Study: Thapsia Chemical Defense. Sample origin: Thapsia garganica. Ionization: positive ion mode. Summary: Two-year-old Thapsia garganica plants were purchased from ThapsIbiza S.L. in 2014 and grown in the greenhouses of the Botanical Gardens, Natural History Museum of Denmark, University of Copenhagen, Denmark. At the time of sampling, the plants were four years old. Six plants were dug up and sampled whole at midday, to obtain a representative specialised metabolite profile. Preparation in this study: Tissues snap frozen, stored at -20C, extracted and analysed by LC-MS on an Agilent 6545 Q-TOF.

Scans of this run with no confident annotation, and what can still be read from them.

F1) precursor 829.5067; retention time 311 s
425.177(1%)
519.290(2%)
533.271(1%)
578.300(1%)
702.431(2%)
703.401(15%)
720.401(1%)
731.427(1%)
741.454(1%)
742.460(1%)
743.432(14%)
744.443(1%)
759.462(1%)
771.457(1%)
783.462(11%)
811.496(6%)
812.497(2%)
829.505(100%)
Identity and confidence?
Mass differences fit H2O to 811.496, C2H6O to 783.462. Formula: undetermined. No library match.

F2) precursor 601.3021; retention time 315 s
404.196(100%)
404.273(3%)
405.200(4%)
419.218(2%)
537.249(16%)
539.225(2%)
554.249(6%)
569.274(60%) (C30H42NaO9+)
569.406(2%)
570.278(4%)
601.302(89%) (C31H46NaO10+ precursor)
Identity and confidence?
Best ion formula, uncertain: C31H46NaO10+. A better scan would help confirm this.

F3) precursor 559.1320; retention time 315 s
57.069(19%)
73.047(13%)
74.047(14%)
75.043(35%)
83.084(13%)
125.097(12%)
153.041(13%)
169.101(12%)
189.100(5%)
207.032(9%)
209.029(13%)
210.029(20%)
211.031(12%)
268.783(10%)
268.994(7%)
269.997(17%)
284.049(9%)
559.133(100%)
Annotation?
Fragments with one fitting formula: 169.101 C13H13+, 125.097 C8H13O+, 83.084 C6H11+, 75.043 C3H7O2+, 57.069 C4H9+. Formula: undetermined. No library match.

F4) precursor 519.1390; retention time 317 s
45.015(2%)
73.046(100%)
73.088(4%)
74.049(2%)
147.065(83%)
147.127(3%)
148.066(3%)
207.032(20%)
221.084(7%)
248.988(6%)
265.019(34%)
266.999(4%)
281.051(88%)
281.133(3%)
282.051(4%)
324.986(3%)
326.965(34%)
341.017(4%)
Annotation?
Likely siloxane background ion.

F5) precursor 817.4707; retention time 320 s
491.262(5%)
550.275(20%)
591.313(5%)
619.344(16%)
634.367(53%)
662.362(7%)
663.370(84%)
664.371(10%)
673.392(10%)
674.399(100%)
675.402(6%)
703.403(47%)
713.420(16%)
714.432(25%)
715.438(15%)
719.396(22%)
759.428(35%)
771.464(20%) (C42H68NaO11+)
What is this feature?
Best ion formula, uncertain: C43H70NaO13+. A better scan would help confirm this.

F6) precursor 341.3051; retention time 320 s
41.037(4%) (C3H5+)
43.054(61%) (C3H7+)
55.054(13%) (C4H7+)
57.033(59%) (C3H5O+)
57.070(100%) (C4H9+)
67.054(18%) (C5H7+)
69.069(6%) (C5H9+)
71.085(22%) (C5H11+)
79.053(5%)
81.069(6%) (C6H9+)
83.085(5%) (C6H11+)
85.101(6%) (C6H13+)
95.085(6%) (C7H11+)
97.063(5%) (C6H9O+)
109.100(9%) (C8H13+)
121.101(8%) (C9H13+)
281.292(4%)
297.962(4%)
Which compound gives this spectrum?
Likely formula C21H40O3 ([M+H]+, ion C21H41O3+).
Possible structures for C21H40O3 [M+H]+ (probability): Glycidyl stearate, CCCCCCCCCCCCCCCCCC(=O)OCC1CO1 (33%) | oxiran-2-ylmethyl 16-methylheptadecanoate, CC(C)CCCCCCCCCCCCCCC(=O)OCC1CO1 (4%) | oxiran-2-ylmethyl 2-octyldecanoate, CCCCCCCCC(CCCCCCCC)C(=O)OCC1CO1 (4%) | other (59%)

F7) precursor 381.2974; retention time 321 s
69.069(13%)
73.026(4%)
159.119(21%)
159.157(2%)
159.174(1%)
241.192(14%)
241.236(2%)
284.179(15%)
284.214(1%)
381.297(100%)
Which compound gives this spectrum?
Composition C21H42NaO4+; not identified further. Another ion of the same compound would help confirm this.

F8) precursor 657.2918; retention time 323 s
597.268(2%) (C34H37N4O6+)
613.300(10%) (C35H41N4O6+)
614.305(1%)
625.265(34%) (C35H37N4O7+)
626.269(3%)
657.291(100%) (C36H41N4O8+ precursor)
Which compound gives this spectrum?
Best ion formula, uncertain: C36H41N4O8+. A better scan would help confirm this.

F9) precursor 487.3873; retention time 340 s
51.022(6%) (C4H3+)
61.027(3%)
71.084(10%) (C5H11+)
77.039(8%) (C6H5+)
85.099(8%)
107.084(4%)
114.851(2%)
128.048(8%) (C9H6N+)
130.064(44%) (C9H8N+)
132.046(9%)
146.060(42%) (C9H8NO+)
146.092(2%)
157.075(5%) (C10H9N2+)
158.059(100%) (C10H8NO+)
158.119(4%)
175.087(5%) (C10H11N2O+)
240.122(5%)
315.162(4%)
Identity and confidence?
Likely formula C30H50N2O3 ([M+H]+, ion C30H51N2O3+). A better scan would help confirm this.
Possible structures for C30H50N2O3 [M+H]+ (probability): CCCCCCCCCCCCCCCCCCCC(=O)NCCC1(O)C(=O)Nc2ccccc21 (in silico) (12%) | other (88%)

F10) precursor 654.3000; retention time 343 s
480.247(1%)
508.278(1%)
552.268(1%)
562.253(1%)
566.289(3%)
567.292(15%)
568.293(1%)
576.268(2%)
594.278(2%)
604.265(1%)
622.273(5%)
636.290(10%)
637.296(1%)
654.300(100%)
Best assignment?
Mass differences fit H2O to 636.290, CH4O to 622.273, C2H4O2 to 594.278. Ranked ion formulas (unconfirmed): C34H44N3O10+ (100% of fragment height). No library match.

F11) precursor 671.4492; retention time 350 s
71.049(2%)
71.085(1%)
83.086(3%) (C6H11+)
91.054(2%) (C7H7+)
137.058(1%)
225.137(2%)
262.067(1%)
335.184(47%)
335.257(1%)
337.275(3%) (C21H37O3+)
391.210(15%)
392.209(2%)
417.180(1%)
435.179(1%)
548.220(1%)
653.388(1%)
653.433(3%) (C38H62NaO7+)
671.449(100%) (C38H64NaO8+ precursor)
Which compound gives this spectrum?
Best ion formula, uncertain: C38H64NaO8+.

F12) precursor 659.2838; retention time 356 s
349.197(6%)
483.210(6%)
509.197(29%)
510.197(15%) (C28H29N3NaO5+)
514.232(9%)
527.207(58%)
541.221(9%)
542.230(33%)
543.236(8%)
545.254(6%)
573.246(5%)
581.213(6%)
585.249(13%)
595.229(6%)
627.255(16%) (C36H36N4NaO5+)
628.264(100%) (C36H37N4NaO5+•)
629.273(38%) (C36H38N4NaO5+)
659.283(84%) (C37H40N4NaO6+ precursor)
Which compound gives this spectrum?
Best ion formula, uncertain: C37H40N4NaO6+.
Possible structures for C37H40N4O6 [M+Na]+ (probability): C=CC1=C(C)C2=CC3=NC(=C(CC(=O)OC)C4=NC(=CC5=NC(=CC1=N2)C(C)=C5CC)C(C)=C4C(=O)OC)C(CCC(=O)OC)C3C (19%) | C=Cc1c2[nH]c(c1C)C=C1NC(=C3c4[nH]c(c(C)c4C(=O)C3C(=O)OC)C=c3[nH]c(c(C=O)c3CC)=C2)C(CCC(=O)OCC)C1C (19%) | other (62%)

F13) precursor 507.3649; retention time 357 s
55.054(14%) (C4H7+)
57.033(88%) (C3H5O+)
57.070(27%) (C4H9+)
59.047(11%)
69.070(52%) (C5H9+)
79.054(57%) (C6H7+)
85.102(46%) (C6H13+)
109.099(97%)
109.140(8%)
147.066(21%) (C6H11O4+)
195.101(16%) (C11H15O3+)
204.233(12%)
229.213(26%)
313.274(100%) (C19H37O3+)
313.365(6%)
314.351(21%)
329.960(43%)
507.362(11%) (C28H52NaO6+ precursor)
Identity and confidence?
Best ion formula, uncertain: C28H52NaO6+.

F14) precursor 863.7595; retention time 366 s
57.070(6%) (C4H9+)
85.103(2%)
95.084(5%) (C7H11+)
121.065(37%) (C8H9O+)
123.117(2%)
138.091(49%) (C8H12NO+)
175.109(2%)
432.385(100%) (C28H50NO2+)
433.387(5%)
What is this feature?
[2M+H]+ of C28H49NO2; a weak lead is N-[2-(4-hydroxyphenyl)ethyl]icosanamide, CCCCCCCCCCCCCCCCCCCC(=O)NCCc1ccc(O)cc1 or something close to it. Another ion of the same compound would help confirm this.

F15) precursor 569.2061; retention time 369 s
46.065(22%) (C2H8N+)
75.043(23%)
97.100(32%) (C7H13+)
105.068(18%)
121.010(30%)
125.037(21%)
146.105(16%)
181.098(22%) (C8H18ClO2+)
195.013(14%)
198.987(11%)
219.132(16%) (C9H19N2O4+)
245.154(10%) (C16H21O2+)
284.048(14%)
284.148(11%) (C14H22NO5+)
309.150(16%)
451.260(6%)
453.296(12%)
569.205(100%) (C30H34ClN2O7+ precursor)
Identity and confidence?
[M+H]+ of C30H33ClN2O7; best candidate, uncertain: CCC(=O)c1ccc(Cl)cc1-c1cc(=O)n(C(CCOC(C)(C)C)C(=O)Nc2ccc(C(=O)O)cc2)cc1OC. A better scan would help confirm this.
Possible structures for C30H33ClN2O7 [M+H]+ (probability): CCC(=O)c1ccc(Cl)cc1-c1cc(=O)n(C(CCOC(C)(C)C)C(=O)Nc2ccc(C(=O)O)cc2)cc1OC (64%) | other (36%)

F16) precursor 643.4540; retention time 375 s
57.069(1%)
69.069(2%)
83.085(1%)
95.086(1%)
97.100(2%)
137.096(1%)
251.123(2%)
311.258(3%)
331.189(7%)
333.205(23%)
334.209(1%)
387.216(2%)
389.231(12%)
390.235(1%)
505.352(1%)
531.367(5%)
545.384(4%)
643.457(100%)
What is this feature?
Fragments with one fitting formula: 83.085 C6H11+, 69.069 C5H9+. Formula: undetermined. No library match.

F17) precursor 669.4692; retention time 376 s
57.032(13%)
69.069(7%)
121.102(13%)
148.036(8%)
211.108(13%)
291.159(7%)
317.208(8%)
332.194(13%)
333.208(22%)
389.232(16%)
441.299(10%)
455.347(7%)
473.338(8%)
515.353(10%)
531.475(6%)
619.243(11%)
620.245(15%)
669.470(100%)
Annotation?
Fragments with one fitting formula: 121.102 C9H13+, 69.069 C5H9+, 57.032 C3H5O+. Formula: undetermined. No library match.

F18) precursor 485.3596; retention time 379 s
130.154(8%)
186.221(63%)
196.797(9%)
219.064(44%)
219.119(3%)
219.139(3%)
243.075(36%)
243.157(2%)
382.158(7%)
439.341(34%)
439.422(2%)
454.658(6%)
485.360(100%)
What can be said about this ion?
Best ion formula, uncertain: C29H50NaO4+. Another ion of the same compound would help confirm this.

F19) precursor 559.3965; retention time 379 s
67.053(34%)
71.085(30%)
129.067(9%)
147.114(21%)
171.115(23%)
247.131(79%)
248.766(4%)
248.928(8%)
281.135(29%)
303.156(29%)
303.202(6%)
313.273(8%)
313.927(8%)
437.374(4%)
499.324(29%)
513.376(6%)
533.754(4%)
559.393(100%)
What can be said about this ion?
Best ion formula, uncertain: C34H55O6+. A better scan would help confirm this.

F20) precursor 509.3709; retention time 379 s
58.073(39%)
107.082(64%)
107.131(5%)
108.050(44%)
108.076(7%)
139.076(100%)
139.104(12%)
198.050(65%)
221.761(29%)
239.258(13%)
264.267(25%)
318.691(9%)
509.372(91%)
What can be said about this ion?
Composition C30H50N2NaO3+; not identified further. Another ion of the same compound would help confirm this.

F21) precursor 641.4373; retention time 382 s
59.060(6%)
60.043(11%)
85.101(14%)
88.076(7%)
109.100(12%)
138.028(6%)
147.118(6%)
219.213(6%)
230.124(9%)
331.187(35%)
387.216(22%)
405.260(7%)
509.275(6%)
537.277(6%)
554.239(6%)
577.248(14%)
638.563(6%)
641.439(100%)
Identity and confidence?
Fragments with one fitting formula: 147.118 C11H15+, 88.076 C4H10NO+, 85.101 C6H13+, 60.043 C2H6NO+, 59.060 C2H7N2+. Formula: undetermined. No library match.

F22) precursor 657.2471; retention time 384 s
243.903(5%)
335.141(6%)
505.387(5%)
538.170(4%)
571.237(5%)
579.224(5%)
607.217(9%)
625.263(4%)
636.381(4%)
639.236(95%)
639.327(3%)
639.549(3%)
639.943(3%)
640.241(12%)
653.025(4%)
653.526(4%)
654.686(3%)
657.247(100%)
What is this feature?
Mass differences fit H2O to 639.236. Ranked ion formulas (unconfirmed): C36H37N2O10+ (51% of fragment height). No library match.

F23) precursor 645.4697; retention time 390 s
81.069(15%) (C6H9+)
311.259(25%) (C19H35O3+)
313.273(10%) (C19H37O3+)
333.238(21%)
333.882(3%)
335.218(83%)
335.301(5%)
336.281(14%) (C25H36+•)
336.305(6%)
389.231(32%) (C23H33O5+)
412.428(9%)
507.923(2%)
547.401(33%) (C33H55O6+)
563.389(16%) (C33H55O7+)
575.263(8%)
591.276(5%)
642.838(18%)
645.472(100%) (C39H65O7+ precursor)
Which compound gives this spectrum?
Best ion formula, uncertain: C39H65O7+. A better scan would help confirm this.

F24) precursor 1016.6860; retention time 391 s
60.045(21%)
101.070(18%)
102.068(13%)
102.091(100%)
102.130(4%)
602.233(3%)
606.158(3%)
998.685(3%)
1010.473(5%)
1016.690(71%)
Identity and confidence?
Fragments with one fitting formula: 101.070 C4H9N2O+, 60.045 C2H6NO+. Formula: undetermined. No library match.

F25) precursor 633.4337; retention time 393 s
57.069(10%) (C4H9+)
67.053(6%) (C5H7+)
69.069(15%) (C5H9+)
71.085(10%) (C5H11+)
95.086(18%) (C7H11+)
97.063(10%)
125.095(6%) (C8H13O+)
135.117(20%) (C10H15+)
139.075(7%) (C8H11O2+)
139.146(6%)
223.205(12%) (C15H27O+)
269.209(8%)
309.203(55%)
325.237(67%) (C19H33O4+)
326.240(10%)
347.216(14%) (C19H32NaO4+)
348.222(7%)
633.436(100%) (C35H62NaO8+ precursor)
Identity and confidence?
Best ion formula, uncertain: C35H62NaO8+. Another ion of the same compound would help confirm this.
